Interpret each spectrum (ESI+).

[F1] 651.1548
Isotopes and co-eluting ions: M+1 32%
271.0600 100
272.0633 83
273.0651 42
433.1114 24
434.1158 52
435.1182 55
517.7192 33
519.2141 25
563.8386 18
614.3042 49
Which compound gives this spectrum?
Best ion formula, uncertain: C29H31O17+. Some main peaks are unassigned, so the spectrum may be mixed. tR 2828 s. Energy setting: 35.

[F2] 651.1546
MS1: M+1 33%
271.0595 100 C15H11O5+
272.0630 23
403.1021 5 C20H19O9+
433.1119 7 C21H21O10+
475.1224 3
519.1121 74 C24H23O13+
520.1155 24
565.1543 4 C26H29O14+
What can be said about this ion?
Likely formula C29H30O17 ([M+H]+, ion C29H31O17+). tR 2859 s. Energy setting: 35.

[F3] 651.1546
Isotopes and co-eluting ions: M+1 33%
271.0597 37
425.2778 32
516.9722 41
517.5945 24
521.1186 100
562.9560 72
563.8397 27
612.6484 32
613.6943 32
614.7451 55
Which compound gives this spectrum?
Best ion formula, uncertain: C29H31O17+. Some main peaks are unassigned, so the spectrum may be mixed. tR 2864 s. Energy setting: 35.

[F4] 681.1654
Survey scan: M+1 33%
258.0521 3
286.0468 10 C15H10O6+•
301.0701 100 C16H13O6+
302.0737 21
463.1230 10 C22H23O11+
464.1262 3
505.1341 4 C24H25O12+
549.1234 46 C25H25O14+
550.1265 12
595.1655 7 C27H31O15+
What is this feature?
Likely formula C30H32O18 ([M+H]+, ion C30H33O18+). tR 2899 s. Energy setting: 35.

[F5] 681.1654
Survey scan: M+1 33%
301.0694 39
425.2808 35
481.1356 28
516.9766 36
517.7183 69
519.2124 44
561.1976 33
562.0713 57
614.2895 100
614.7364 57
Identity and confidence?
Best ion formula, uncertain: C30H33O18+. Some main peaks are unassigned, so the spectrum may be mixed. tR 2905 s. Energy setting: 35.

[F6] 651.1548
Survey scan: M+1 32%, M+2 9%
271.0595 100 C15H11O5+
272.0630 18
433.1122 6 C21H21O10+
475.1238 3
519.1121 41 C24H23O13+
520.1160 10
565.1548 4
Which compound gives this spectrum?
Likely formula C29H30O17 ([M+H]+, ion C29H31O17+). tR 2911 s. Energy setting: 35.

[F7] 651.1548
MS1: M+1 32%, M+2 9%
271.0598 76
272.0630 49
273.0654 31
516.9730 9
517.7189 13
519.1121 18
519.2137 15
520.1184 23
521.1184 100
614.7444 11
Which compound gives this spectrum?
Best ion formula, uncertain: C29H31O17+. tR 2914 s. Energy setting: 35.

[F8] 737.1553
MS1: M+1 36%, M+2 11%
271.0592 100 C15H11O5+
272.0626 31
433.1110 4
434.1150 3
489.1018 4
490.1042 3
519.1115 58 C24H23O13+
520.1151 35 C31H20O8+•
651.1531 10 C29H31O17+
652.1578 8
Best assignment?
Best ion formula, uncertain: C32H33O20+. tR 2949 s. Energy setting: 35.

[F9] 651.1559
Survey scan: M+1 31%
271.0598 100 C15H11O5+
272.0633 18
433.1126 7 C21H21O10+
475.1239 3
519.1129 52 C24H23O13+
520.1163 14
565.1555 5 C26H29O14+
Annotation?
Likely formula C29H30O17 ([M+H]+, ion C29H31O17+). tR 2954 s. Energy setting: 35.

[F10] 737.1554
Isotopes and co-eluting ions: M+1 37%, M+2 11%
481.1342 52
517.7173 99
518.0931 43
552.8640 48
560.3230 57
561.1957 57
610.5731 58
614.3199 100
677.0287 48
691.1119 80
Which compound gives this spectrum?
Best ion formula, uncertain: C32H33O20+. A better scan would help confirm this. Some main peaks are unassigned, so the spectrum may be mixed. tR 2957 s. Energy setting: 35.

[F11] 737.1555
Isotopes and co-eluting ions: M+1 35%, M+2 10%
271.0591 100 C15H11O5+
272.0626 21
517.7169 7
519.1125 15 C24H23O13+
560.3178 5
561.1249 4 C26H25O14+
562.9548 5
605.1118 92 C27H25O16+
606.1163 12
610.5664 4
Best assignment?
Best ion formula, uncertain: C32H33O20+. tR 2995 s. Energy setting: 35.

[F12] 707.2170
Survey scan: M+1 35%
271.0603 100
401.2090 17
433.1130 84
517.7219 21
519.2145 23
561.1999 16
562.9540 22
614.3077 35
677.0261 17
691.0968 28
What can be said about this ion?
Best ion formula, uncertain: C33H39O17+. tR 3035 s. Energy setting: 35.

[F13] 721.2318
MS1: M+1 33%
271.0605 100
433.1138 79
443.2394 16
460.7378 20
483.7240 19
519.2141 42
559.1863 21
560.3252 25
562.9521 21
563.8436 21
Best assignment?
No annotation. tR 3131 s. Energy setting: 35.

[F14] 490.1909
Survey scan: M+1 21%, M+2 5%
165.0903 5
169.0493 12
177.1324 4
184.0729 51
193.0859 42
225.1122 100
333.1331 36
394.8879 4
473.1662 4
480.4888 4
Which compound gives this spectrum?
Formula candidates: C21H32NO12+, score 0.90. If right, neutral C21H28O12, [M+NH4]+. If C21H32NO12+: main product ions: 333.1331 C18H21O6+, 225.1122 C12H17O4+, 193.0859 C11H13O3+, 169.0493 C8H9O4+, 165.0903 C10H13O2+. tR 3173 s. Energy setting: 35.

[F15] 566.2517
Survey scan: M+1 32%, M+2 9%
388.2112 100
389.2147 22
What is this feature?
Formula candidates: C35H36NO6+, score 0.38. tR 3286 s. Energy setting: 35.

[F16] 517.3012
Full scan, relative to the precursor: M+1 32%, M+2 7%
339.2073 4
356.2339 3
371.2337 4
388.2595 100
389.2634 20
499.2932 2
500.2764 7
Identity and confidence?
Mass differences fit C5H7NO3 to 388.2595. Formula candidates: C27H41N4O6+, score 0.67; C25H46N2O7P+, score 0.33. If right, neutral C27H40N4O6, [M+H]+. If C27H41N4O6+: fragments: 500.2764 C27H38N3O6+, 388.2595 C22H34N3O3+, 371.2337 C22H31N2O3+. tR 3322 s. Energy setting: 35.

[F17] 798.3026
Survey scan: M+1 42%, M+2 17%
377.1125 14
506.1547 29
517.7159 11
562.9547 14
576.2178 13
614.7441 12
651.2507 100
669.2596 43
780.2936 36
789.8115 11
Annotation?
Mass differences fit H2O to 780.2936, C5H7NO3 to 669.2596. tR 3518 s. Energy setting: 35.

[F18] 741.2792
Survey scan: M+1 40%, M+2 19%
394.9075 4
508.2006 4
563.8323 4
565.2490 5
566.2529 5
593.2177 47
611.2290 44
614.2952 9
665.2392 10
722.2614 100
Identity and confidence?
Formula candidates: C30H46N4NaO16+, score 0.09. tR 3525 s. Energy setting: 35.

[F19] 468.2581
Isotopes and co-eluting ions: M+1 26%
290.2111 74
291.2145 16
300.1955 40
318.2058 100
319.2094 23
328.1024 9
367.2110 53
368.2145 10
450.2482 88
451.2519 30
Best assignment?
Mass differences fit H2O to 450.2482. tR 3536 s. Energy setting: 35.

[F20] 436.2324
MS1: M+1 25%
217.1588 6 C15H21O+
262.2168 10 C17H28NO+
290.2116 84 C18H28NO2+
291.2151 13
300.1961 10 C19H26NO2+
318.2065 100 C19H28NO3+
319.2101 18
335.1855 6 C19H27O5+
418.2228 52 C23H32NO6+
419.2259 12
Which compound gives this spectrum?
Best ion formula, uncertain: C23H34NO7+. tR 3617 s. Energy setting: 35.

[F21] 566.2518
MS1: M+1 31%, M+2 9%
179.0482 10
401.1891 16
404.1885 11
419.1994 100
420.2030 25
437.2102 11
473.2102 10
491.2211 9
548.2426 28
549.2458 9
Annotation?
Mass differences fit H2O to 548.2426, C5H7NO3 to 437.2102. Formula candidates: C27H40N3O8S+, score 0.30. tR 3710 s. Energy setting: 35.

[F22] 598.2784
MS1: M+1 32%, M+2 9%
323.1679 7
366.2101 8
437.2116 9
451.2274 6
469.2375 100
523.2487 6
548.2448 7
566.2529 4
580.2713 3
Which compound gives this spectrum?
Mass differences fit C5H7NO3 to 469.2375. Formula candidates: C36H40NO7+, score 0.68. If right, neutral C36H39NO7, [M+H]+. If C36H40NO7+: assigned ions: 566.2529 C35H36NO6+, 548.2448 C35H34NO5+, 523.2487 C34H35O5+, 469.2375 C31H33O4+, 451.2274 C31H31O3+, 437.2116 C30H29O3+. tR 3787 s. Energy setting: 35.

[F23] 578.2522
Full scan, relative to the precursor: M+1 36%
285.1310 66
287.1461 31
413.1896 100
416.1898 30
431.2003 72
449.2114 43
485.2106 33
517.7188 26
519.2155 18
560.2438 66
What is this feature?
Mass differences fit H2O to 560.2438, C5H7NO3 to 449.2114. Formula candidates: C28H40N3O8S+, score 0.36. tR 3796 s. Energy setting: 35.

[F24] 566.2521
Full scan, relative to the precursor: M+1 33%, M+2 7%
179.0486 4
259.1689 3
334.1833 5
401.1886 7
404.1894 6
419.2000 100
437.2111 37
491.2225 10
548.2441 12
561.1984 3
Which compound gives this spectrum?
Mass differences fit C5H7NO3 to 437.2111. Formula candidates: C27H40N3O8S+, score 0.51. If right, neutral C27H39N3O8S, [M+H]+. If C27H40N3O8S+: fragments: 548.2441 C27H38N3O7S+, 491.2225 C25H35N2O6S+, 437.2111 C22H33N2O5S+, 419.2000 C22H31N2O4S+, 404.1894 C22H30NO4S+, 401.1886 C22H29N2O3S+, 334.1833 C19H28NO2S+. tR 3832 s. Energy setting: 35.

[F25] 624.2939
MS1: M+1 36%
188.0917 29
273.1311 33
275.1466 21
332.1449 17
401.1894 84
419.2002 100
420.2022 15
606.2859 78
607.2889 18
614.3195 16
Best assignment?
Formula candidates: C30H46N3O9S+, score 0.11. tR 3850 s. Energy setting: 35.

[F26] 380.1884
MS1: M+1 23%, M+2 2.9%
144.1483 3
146.0273 3
241.1583 100 C17H21O+
259.1690 23 C17H23O2+
273.1303 34 C17H21OS+
275.1460 79 C17H23OS+
293.1571 23 C17H25O2S+
316.1726 9 C19H26NOS+
334.1824 7 C19H28NO2S+
348.2188 7
What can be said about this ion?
Best ion formula, uncertain: C20H30NO4S+. tR 3868 s. Energy setting: 35.

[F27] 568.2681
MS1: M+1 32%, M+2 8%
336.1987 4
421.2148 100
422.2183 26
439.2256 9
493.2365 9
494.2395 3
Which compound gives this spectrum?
Formula candidates: C27H42N3O8S+, score 0.26. tR 3901 s. Energy setting: 35.

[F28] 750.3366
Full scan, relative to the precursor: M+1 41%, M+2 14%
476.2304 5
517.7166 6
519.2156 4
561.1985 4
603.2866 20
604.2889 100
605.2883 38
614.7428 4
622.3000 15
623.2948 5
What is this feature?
Formula candidates: C41H53NO10P+, score 0.23. tR 3978 s. Energy setting: 35.

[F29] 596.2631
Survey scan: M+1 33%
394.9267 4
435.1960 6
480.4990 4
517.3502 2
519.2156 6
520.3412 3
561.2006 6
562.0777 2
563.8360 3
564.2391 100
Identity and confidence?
Mass differences fit CH4O to 564.2391. Formula candidates: C36H38NO7+, score 0.27. tR 4035 s. Energy setting: 35.

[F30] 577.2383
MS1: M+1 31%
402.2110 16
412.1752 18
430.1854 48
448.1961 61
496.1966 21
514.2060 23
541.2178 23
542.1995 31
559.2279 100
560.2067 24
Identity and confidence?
Mass differences fit H2O to 559.2279, 2 H2O to 541.2178, C5H7NO3 to 448.1961. Formula candidates: C28H37N2O11+, score 0.76. If right, neutral C28H36N2O11, [M+H]+. If C28H37N2O11+: main product ions: 559.2279 C28H35N2O10+, 541.2178 C28H33N2O9+, 514.2060 C27H32NO9+, 496.1966 C27H30NO8+, 448.1961 C23H30NO8+, 430.1854 C23H28NO7+, 412.1752 C23H26NO6+, 402.2110 C19H32NO8+. tR 4074 s. Energy setting: 35.

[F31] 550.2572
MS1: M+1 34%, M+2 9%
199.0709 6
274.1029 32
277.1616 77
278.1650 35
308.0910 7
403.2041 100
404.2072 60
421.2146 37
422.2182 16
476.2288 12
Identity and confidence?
Mass differences fit C5H7NO3 to 421.2146. Formula candidates: C27H40N3O7S+, score 0.33. tR 4128 s. Energy setting: 35.

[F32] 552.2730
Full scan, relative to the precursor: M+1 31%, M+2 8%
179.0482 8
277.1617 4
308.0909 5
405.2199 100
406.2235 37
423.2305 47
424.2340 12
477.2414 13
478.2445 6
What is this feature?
Mass differences fit C2H5NO2 to 477.2414, C5H7NO3 to 423.2305. Formula candidates: C27H42N3O7S+, score 0.30. tR 4162 s. Energy setting: 35.

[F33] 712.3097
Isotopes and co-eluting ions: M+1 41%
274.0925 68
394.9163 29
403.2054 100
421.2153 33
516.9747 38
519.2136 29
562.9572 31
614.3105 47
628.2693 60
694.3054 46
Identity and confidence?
Formula candidates: C39H47NNaO10+, score 0.16. tR 4167 s. Energy setting: 35.

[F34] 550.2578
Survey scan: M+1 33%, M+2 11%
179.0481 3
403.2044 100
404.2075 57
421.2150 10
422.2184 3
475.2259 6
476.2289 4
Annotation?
Mass differences fit C5H7NO3 to 421.2150. Formula candidates: C27H40N3O7S+, score 0.47. tR 4190 s. Energy setting: 35.

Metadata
Listed for the study as a whole: Petroselinum crispum, blank sample
MS platform: LTQ-FT (Thermo Fisher Scientific)
Run details: tissue: root; organism: Petroselinum crispum; cultivar: Paramount
Data set: LC-MS analysis of parsley
